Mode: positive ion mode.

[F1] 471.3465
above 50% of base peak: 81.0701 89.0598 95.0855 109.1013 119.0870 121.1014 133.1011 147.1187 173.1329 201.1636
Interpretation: Composition C30H47O4+; not identified further. Retention time: 4.7 min.
Peaks: 81.0701 = C6H9+ | 95.0855 = C7H11+ | 109.1013 = C8H13+ | 121.1014 = C9H13+ | 133.1011 = C10H13+ | 173.1329 = C13H17+ | 201.1636 = C15H21+

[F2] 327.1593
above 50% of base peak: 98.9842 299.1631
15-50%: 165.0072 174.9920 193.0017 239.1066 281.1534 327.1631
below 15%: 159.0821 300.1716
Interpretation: Ion formula probably C20H23O4+. Some main peaks are unassigned, so the spectrum may be mixed. Retention time: 4.7 min.

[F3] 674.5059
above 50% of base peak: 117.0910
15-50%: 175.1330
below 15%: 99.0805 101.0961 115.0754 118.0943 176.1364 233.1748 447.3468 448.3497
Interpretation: Likely PPG (11), CC(O)COC(C)COC(C)COC(C)COC(C)COC(C)COC(C)COC(C)COC(C)COC(C)COC(C)CO (C33H68O12, [M+NH4]+). Class: Organooxygen compounds. Retention time: 4.7 min.
Peaks: 99.0805 = C6H11O+ | 115.0754 = C6H11O2+ | 117.0910 = C6H13O2+ | 175.1330 = C9H19O3+ | 233.1748 = C12H25O4+
Structure candidates for C33H68O12 [M+NH4]+, most likely first: 71% PPG (11), CC(O)COC(C)COC(C)COC(C)COC(C)COC(C)COC(C)COC(C)COC(C)COC(C)COC(C)CO | 29% other

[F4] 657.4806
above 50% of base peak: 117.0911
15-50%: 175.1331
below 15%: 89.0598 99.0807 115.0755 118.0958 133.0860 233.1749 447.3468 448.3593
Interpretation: Likely PPG (11), CC(O)COC(C)COC(C)COC(C)COC(C)COC(C)COC(C)COC(C)COC(C)COC(C)COC(C)CO (C33H68O12, [M+H]+). Class: Organooxygen compounds. Retention time: 4.7 min.
Peaks: 89.0598 = C4H9O2+ (piece *COC(C)CO) | 99.0807 = C6H11O+ | 115.0755 = C6H11O2+ | 117.0911 = C6H13O2+ | 133.0860 = C6H13O3+ | 175.1331 = C9H19O3+ | 233.1749 = C12H25O4+
Structure candidates for C33H68O12 [M+H]+, most likely first: 87% PPG (11), CC(O)COC(C)COC(C)COC(C)COC(C)COC(C)COC(C)COC(C)COC(C)COC(C)COC(C)CO | 13% other

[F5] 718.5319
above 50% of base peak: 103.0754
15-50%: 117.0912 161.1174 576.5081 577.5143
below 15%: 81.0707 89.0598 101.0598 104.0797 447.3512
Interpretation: C35H76NO13+; most likely C35H72O13 as [M+NH4]+. No structure assigned. This scan alone may not settle the call. Retention time: 4.7 min.
Peaks: 81.0707 = C6H9+ | 89.0598 = C4H9O2+ | 101.0598 = C5H9O2+ | 103.0754 = C5H11O2+ | 117.0912 = C6H13O2+ | 161.1174 = C8H17O3+
Structure candidates for C35H72O13 [M+NH4]+, most likely first: 10% CC(O)COC(C)COC(C)COC(C)COC(C)COC(C)COC(C)COC(C)COC(C)COC(C)COC(C)COCCO (in silico) | 4% CC(CO)OCC(C)OCC(C)OCC(C)OCC(C)OCC(C)OCC(C)OCC(C)OCC(C)OCC(C)OCC(C)OCCO (in silico) | 86% other

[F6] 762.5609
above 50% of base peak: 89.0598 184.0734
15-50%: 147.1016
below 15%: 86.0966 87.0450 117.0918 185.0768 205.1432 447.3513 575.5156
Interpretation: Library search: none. No confident formula. Low-mass fragments fit 89.0598 C4H9O2+, 87.0450 C4H7O2+, 86.0966 C5H12N+. Retention time: 4.7 min.

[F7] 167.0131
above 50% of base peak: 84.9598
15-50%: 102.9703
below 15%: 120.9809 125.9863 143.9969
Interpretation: Reads as inorganic or metal-containing ion. Retention time: 4.8 min.

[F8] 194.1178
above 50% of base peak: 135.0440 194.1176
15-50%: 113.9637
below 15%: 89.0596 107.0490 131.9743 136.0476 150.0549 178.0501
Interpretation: Ion formula probably C11H16NO2+. Retention time: 4.8 min.
Peaks: 107.0490 = C7H7O+ loss of C4H9NO | 135.0440 = C8H7O2+ loss of C3H9N | 150.0549 = C8H8NO2+ loss of C3H8 | 194.1176 = precursor

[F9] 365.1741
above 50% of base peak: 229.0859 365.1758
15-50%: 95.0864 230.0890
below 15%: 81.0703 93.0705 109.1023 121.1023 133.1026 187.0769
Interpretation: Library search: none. No confident formula. Low-mass fragments fit 121.1023 C9H13+, 109.1023 C8H13+, 95.0864 C7H11+, 93.0705 C7H9+, 81.0703 C6H9+. Retention time: 4.8 min.

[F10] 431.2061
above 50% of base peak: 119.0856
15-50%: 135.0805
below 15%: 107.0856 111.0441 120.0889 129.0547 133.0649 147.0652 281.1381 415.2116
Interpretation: Ion formula probably C24H31O7+. Retention time: 4.8 min.
Peaks: 107.0856 = C8H11+ | 119.0856 = C9H11+ | 133.0649 = C9H9O+ | 135.0805 = C9H11O+

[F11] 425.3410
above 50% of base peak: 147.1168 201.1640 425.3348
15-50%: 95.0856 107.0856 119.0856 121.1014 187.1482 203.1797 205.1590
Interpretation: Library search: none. Formula candidates: C29H45O2+ (score 0.87, explains 100%); C24H45N2O4+ (score 0.09, explains 100%). If C29H45O2+: fragments: 205.1590 C14H21O+, 203.1797 C15H23+, 201.1640 C15H21+, 187.1482 C14H19+, 147.1168 C11H15+, 121.1014 C9H13+, 119.0856 C9H11+, 107.0856 C8H11+, 95.0856 C7H11+. Retention time: 4.8 min.

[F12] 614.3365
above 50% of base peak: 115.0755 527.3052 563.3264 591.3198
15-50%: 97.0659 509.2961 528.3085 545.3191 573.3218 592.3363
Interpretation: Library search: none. No confident formula. Low-mass fragments fit 97.0659 C6H9O+. Retention time: 4.8 min.

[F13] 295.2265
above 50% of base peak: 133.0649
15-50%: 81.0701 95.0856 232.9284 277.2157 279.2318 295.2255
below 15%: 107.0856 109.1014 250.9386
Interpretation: C18H31O3+; most likely C18H30O3 as [M+H]+. No structure assigned. Retention time: 4.8 min.
Peaks: 81.0701 = C6H9+ | 95.0856 = C7H11+ | 107.0856 = C8H11+ | 109.1014 = C8H13+ | 133.0649 = C9H9O+ | 277.2157 = C18H29O2+ loss of H2O | 295.2255 = precursor

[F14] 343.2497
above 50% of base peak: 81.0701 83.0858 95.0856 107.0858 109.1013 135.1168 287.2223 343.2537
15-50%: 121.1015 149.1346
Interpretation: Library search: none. No confident formula. Low-mass fragments fit 135.1168 C10H15+, 121.1015 C9H13+, 109.1013 C8H13+, 107.0858 C8H11+, 95.0856 C7H11+, 83.0858 C6H11+, 81.0701 C6H9+. Retention time: 4.8 min.

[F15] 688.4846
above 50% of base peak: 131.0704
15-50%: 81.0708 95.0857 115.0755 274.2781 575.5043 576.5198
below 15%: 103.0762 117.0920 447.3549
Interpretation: C33H70NO13+; most likely C33H66O13 as [M+NH4]+. No structure assigned. This scan alone may not settle the call. Retention time: 4.8 min.
Peaks: 81.0708 = C6H9+ | 95.0857 = C7H11+ | 103.0762 = C5H11O2+ | 115.0755 = C6H11O2+ | 117.0920 = C6H13O2+ | 131.0704 = C6H11O3+
Structure candidates for C33H66O13 [M+NH4]+, most likely first: 10% CC(O)COC(C)COC(C)COC(C)COC(C)COC(C)COC(C)COC(C)COC(C)COC(C)COC(C)C(=O)O (in silico) | 5% CC(O)COC(C)COC(C)COC(C)COC(C)COC(C)COC(C)COC(C)COC(C)COC(C)COCCC(=O)O | 85% other

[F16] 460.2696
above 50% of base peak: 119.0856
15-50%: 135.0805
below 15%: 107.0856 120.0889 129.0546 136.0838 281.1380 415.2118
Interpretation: Ion formula probably C26H38NO6+. This scan alone may not settle the call. Retention time: 4.8 min.
Peaks: 107.0856 = C8H11+ | 119.0856 = C9H11+ | 135.0805 = C9H11O+

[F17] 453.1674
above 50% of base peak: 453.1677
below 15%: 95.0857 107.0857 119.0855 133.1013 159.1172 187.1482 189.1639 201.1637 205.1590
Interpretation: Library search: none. Formula candidates: C22H30O8P+ (score 0.30, explains 87%). Low-mass fragments fit 159.1172 C12H15+, 133.1013 C10H13+, 119.0855 C9H11+, 107.0857 C8H11+, 95.0857 C7H11+. Retention time: 4.8 min.

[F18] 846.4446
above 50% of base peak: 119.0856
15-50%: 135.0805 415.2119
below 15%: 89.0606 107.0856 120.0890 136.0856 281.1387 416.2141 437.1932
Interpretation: Ion formula probably C48H64NO12+. This ion alone may not settle the call. Retention time: 4.9 min.
Peaks: 107.0856 = C8H11+ | 119.0856 = C9H11+ | 135.0805 = C9H11O+ | 281.1387 = C15H21O5+ | 415.2119 = C24H31O6+

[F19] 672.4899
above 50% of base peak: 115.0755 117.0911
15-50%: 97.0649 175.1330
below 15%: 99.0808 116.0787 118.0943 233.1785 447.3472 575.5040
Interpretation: C33H70NO12+; most likely C33H66O12 as [M+NH4]+. No structure assigned. Retention time: 4.9 min.
Peaks: 97.0649 = C6H9O+ | 99.0808 = C6H11O+ | 115.0755 = C6H11O2+ | 117.0911 = C6H13O2+ | 175.1330 = C9H19O3+ | 233.1785 = C15H23NO+•
Structure candidates for C33H66O12 [M+NH4]+, most likely first: 13% CC(O)COC(C)COC(C)COC(C)COC(C)COC(C)COC(C)COC(C)COC(C)COC(C)COCC1CO1 (in silico) | 87% other

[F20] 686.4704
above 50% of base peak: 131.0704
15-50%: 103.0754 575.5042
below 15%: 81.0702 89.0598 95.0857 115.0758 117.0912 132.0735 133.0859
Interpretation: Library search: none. No confident formula. Low-mass fragments fit 95.0857 C7H11+, 89.0598 C4H9O2+, 81.0702 C6H9+. Retention time: 4.9 min.

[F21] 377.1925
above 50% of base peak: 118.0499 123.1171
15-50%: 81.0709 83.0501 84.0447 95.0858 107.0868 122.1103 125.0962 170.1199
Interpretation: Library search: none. Formula candidates: C16H29N2O8+ (score 0.30, explains 90%). Low-mass fragments fit 123.1171 C9H15+, 118.0499 C4H8NO3+, 107.0868 C8H11+, 95.0858 C7H11+, 84.0447 C4H6NO+, 83.0501 C5H7O+, 81.0709 C6H9+. Retention time: 4.9 min.

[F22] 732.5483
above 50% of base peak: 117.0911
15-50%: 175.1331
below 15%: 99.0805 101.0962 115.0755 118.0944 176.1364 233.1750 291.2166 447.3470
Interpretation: Tentatively PPG (12), CC(O)COC(C)COC(C)COC(C)COC(C)COC(C)COC(C)COC(C)COC(C)COC(C)COC(C)COC(C)CO (C36H74O13, [M+NH4]+). Retention time: 4.9 min.
Peaks: 99.0805 = C6H11O+ | 101.0962 = C6H13O+ | 115.0755 = C6H11O2+ | 117.0911 = C6H13O2+ | 175.1331 = C9H19O3+ | 233.1750 = C12H25O4+
Structure candidates for C36H74O13 [M+NH4]+, most likely first: 68% PPG (12), CC(O)COC(C)COC(C)COC(C)COC(C)COC(C)COC(C)COC(C)COC(C)COC(C)COC(C)COC(C)CO | 5% OCCCOCCCOCCCOCCCOCCCOCCCOCCCOCCCOCCCOCCCOCCCOCCCO | 27% other

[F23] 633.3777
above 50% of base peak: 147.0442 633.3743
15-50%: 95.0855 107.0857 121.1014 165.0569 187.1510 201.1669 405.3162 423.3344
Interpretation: Composition C39H53O7+; not identified further. This scan alone may not settle the call. Retention time: 4.9 min.

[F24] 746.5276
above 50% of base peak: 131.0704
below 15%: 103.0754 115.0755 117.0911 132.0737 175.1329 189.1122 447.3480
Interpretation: C36H76NO14+; most likely C36H72O14 as [M+NH4]+. No structure assigned. Retention time: 4.9 min.
Peaks: 103.0754 = C5H11O2+ | 117.0911 = C6H13O2+ | 131.0704 = C6H11O3+ | 189.1122 = C9H17O4+
Structure candidates for C36H72O14 [M+NH4]+, most likely first: 10% CC(O)COC(C)COC(C)COC(C)COC(C)COC(C)COC(C)COC(C)COC(C)COC(C)COC(C)COC(C)C(=O)O (in silico) | 5% CC(O)COC(C)COC(C)COC(C)COC(C)COC(C)COC(C)COC(C)COC(C)COC(C)COC(C)COCCC(=O)O | 85% other

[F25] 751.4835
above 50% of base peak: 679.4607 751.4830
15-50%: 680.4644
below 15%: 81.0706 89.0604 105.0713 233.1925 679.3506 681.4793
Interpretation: C36H72NaO14+; most likely C36H72O14 as [M+Na]+. No structure assigned. This ion alone may not settle the call. Retention time: 4.9 min.
Peaks: 681.4793 = C35H69O12+ loss of CH3NaO2 | 751.4830 = precursor

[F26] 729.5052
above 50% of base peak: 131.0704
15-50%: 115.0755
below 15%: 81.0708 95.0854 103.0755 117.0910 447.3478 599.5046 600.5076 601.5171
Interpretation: Ion formula probably C36H73O14+. This scan alone may not settle the call. Retention time: 5.0 min.
Peaks: 81.0708 = C6H9+ | 95.0854 = C7H11+ | 103.0755 = C5H11O2+ | 115.0755 = C6H11O2+ | 117.0910 = C6H13O2+ | 131.0704 = C6H11O3+
Structure candidates for C36H72O14 [M+H]+, most likely first: 6% CC(O)COC(C)COC(C)COC(C)COC(C)COC(C)COC(C)COC(C)COC(C)COC(C)COC(C)COCCC(=O)O | 4% CC(O)COC(C)COC(C)COC(C)COC(C)COC(C)COC(C)COC(C)COC(C)COC(C)COC(C)COC(C)C(=O)O (in silico) | 90% other

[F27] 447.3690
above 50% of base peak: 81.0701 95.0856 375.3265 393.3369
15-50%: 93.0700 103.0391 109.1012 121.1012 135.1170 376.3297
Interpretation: C25H51O6+; most likely C25H50O6 as [M+H]+. No structure assigned. Retention time: 5.0 min.
Peaks: 81.0701 = C6H9+ | 93.0700 = C7H9+ | 95.0856 = C7H11+ | 103.0391 = C4H7O3+ | 109.1012 = C8H13+ | 121.1012 = C9H13+ | 135.1170 = C10H15+ | 375.3265 = C25H43O2+ loss of H8O4 | 393.3369 = C25H45O3+ loss of 3 H2O

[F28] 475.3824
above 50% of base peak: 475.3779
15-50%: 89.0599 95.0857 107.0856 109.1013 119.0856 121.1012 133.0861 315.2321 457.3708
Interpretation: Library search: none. No confident formula. Precursor loses H2O to 457.3708. Low-mass fragments fit 121.1012 C9H13+, 119.0856 C9H11+, 109.1013 C8H13+, 107.0856 C8H11+, 95.0857 C7H11+, 89.0599 C4H9O2+. Retention time: 5.0 min.

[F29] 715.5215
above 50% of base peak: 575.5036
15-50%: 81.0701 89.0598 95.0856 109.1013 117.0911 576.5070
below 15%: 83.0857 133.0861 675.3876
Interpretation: Composition C36H75O13+; not identified further. This scan alone may not settle the call. Retention time: 5.0 min.

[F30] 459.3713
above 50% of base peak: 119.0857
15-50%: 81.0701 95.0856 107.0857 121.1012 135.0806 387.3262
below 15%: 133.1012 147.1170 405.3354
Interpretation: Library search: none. Formula candidates: C26H51O6+ (score 0.15, explains 96%). Low-mass fragments fit 147.1170 C11H15+, 133.1012 C10H13+, 121.1012 C9H13+, 119.0857 C9H11+, 107.0857 C8H11+, 95.0856 C7H11+, 81.0701 C6H9+. Retention time: 5.0 min.

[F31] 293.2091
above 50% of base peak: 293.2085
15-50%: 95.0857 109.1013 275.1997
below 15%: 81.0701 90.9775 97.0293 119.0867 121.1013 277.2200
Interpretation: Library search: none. No confident formula. Precursor loses H2O to 275.1997. Low-mass fragments fit 121.1013 C9H13+, 109.1013 C8H13+, 95.0857 C7H11+, 81.0701 C6H9+. Retention time: 5.0 min.

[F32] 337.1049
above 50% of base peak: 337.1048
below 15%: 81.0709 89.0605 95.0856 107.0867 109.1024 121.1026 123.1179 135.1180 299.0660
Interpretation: C18H18NaO5+; most likely C18H18O5 as [M+Na]+. No structure assigned. Retention time: 5.0 min.
Peaks: 81.0709 = C6H9+ | 95.0856 = C7H11+ | 107.0867 = C8H11+ | 109.1024 = C8H13+ | 135.1180 = C10H15+ | 337.1048 = precursor

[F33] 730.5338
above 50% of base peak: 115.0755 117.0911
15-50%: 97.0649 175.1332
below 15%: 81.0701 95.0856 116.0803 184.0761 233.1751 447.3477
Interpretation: Ion formula probably C40H77NO8P+. This scan alone may not settle the call. Retention time: 5.0 min.
Peaks: 81.0701 = C6H9+ | 95.0856 = C7H11+ | 97.0649 = C6H9O+ | 115.0755 = C6H11O2+ | 117.0911 = C6H13O2+ | 175.1332 = C9H19O3+ | 184.0761 = C12H10NO+ | 233.1751 = C12H25O4+ | 447.3477 = C28H47O4+

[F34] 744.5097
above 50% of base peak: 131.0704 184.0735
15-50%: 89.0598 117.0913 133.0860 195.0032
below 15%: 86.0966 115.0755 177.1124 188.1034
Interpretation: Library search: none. No confident formula. Low-mass fragments fit 89.0598 C4H9O2+, 86.0966 C5H12N+. Retention time: 5.1 min.

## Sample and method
Species: Zea mays
MS platform: Q-Exactive
Preparation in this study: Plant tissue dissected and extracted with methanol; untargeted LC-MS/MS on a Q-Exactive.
Extract: methanol
Treatment: untreated control
Material: corn plant tissue
Project: Corn-Bacillus Interaction V
Tags: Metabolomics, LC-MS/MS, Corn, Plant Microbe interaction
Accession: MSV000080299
